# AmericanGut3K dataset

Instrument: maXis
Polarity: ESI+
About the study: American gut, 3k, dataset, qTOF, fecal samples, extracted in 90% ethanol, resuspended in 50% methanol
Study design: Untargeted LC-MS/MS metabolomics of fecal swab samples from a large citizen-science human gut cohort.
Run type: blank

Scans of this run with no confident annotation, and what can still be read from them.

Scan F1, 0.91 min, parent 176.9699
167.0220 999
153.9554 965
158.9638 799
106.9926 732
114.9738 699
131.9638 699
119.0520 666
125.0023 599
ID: Best ion formula, uncertain: CH7O6P2+. A better scan would help confirm this. Much of the strong signal is not assigned to this ion.

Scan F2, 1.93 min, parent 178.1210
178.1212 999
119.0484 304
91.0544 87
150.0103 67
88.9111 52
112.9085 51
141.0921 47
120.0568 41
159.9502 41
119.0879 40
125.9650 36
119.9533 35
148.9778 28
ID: Losses from the precursor: C3H9N to 119.0484. Best ion formula, uncertain: C9H17NNaO+. A better scan would help confirm this.

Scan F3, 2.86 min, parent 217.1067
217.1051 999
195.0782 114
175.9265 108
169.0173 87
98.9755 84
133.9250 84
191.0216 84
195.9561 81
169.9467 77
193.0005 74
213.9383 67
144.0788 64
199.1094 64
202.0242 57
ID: Ion formula C10H17O5+; adduct and structure open. A better scan would help confirm this.

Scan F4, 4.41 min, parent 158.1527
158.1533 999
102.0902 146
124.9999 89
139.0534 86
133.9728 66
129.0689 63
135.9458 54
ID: Losses from the precursor: C4H8 to 102.0902. Ion formula C9H20NO+; adduct and structure open. A better scan would help confirm this.

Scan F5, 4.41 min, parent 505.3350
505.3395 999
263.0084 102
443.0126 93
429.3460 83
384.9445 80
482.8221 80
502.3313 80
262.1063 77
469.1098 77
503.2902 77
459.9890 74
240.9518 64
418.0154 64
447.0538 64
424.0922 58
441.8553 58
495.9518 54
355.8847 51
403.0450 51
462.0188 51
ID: Best ion formula, uncertain: C26H49O9+. A better scan would help confirm this.

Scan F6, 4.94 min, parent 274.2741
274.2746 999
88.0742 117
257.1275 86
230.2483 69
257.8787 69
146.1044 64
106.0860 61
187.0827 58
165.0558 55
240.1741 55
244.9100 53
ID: Ion formula C16H36NO2+; adduct and structure open.

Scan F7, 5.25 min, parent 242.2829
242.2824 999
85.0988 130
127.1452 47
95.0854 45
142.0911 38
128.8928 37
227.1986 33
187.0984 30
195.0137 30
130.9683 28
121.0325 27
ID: Ion formula C16H36N+; adduct and structure open. A better scan would help confirm this.

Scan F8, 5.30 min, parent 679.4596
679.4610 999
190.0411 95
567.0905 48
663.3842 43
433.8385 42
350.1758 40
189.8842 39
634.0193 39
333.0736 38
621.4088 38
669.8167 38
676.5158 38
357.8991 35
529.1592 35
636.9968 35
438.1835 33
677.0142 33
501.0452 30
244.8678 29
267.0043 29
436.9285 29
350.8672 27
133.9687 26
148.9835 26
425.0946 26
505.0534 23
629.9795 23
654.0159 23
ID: Ion formula C33H68NaO12+; adduct and structure open. Another ion of the same compound would help confirm this.

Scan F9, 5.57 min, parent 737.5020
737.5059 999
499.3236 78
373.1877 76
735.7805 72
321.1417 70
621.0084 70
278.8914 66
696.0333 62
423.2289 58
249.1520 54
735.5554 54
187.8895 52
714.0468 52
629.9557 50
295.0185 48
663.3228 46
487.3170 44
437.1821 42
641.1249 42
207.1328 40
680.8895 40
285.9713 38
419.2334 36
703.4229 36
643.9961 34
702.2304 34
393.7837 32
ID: Best ion formula, uncertain: C36H74NaO13+. Another ion of the same compound would help confirm this.

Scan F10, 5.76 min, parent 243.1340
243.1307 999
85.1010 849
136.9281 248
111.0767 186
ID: Best ion formula, uncertain: C11H19N2O4+.
Possible structures for C11H18N2O4 [M+H]+ (probability): CC(NC(=O)C1CC(C(=O)O)=NO1)C(C)(C)C: 0.10; other: 0.90

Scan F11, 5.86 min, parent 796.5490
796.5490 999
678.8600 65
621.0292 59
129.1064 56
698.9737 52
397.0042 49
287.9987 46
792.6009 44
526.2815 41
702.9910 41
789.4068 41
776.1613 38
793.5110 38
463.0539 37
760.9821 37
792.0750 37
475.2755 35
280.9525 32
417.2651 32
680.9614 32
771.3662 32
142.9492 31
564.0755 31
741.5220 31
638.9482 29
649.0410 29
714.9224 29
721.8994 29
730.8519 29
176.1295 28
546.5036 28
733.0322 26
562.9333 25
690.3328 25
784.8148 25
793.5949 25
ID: Best ion formula, uncertain: C42H80NNaO9P+. Another ion of the same compound would help confirm this.

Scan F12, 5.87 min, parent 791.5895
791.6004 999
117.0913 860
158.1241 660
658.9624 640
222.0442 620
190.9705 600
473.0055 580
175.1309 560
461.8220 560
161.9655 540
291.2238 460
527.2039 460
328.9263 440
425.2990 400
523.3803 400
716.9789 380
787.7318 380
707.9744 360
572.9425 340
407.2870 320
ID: Best ion formula, uncertain: C42H84N2O9P+. A better scan would help confirm this.

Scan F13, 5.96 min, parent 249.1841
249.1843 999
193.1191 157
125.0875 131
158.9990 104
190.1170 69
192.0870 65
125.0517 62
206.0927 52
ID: Ion formula C16H25O2+; adduct and structure open. A better scan would help confirm this.

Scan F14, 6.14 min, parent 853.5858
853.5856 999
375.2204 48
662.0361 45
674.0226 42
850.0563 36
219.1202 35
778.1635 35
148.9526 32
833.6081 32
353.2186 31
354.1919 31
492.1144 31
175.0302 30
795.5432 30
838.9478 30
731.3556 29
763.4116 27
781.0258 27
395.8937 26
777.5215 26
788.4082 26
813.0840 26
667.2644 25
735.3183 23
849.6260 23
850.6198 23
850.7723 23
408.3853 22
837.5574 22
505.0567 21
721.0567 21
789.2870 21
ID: Best ion formula, uncertain: C42H86NaO15+. Another ion of the same compound would help confirm this.

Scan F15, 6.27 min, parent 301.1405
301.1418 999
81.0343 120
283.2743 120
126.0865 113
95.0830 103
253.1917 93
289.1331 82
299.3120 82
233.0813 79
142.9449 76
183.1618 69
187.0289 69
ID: Best ion formula, uncertain: C16H22NaO4+. A better scan would help confirm this.
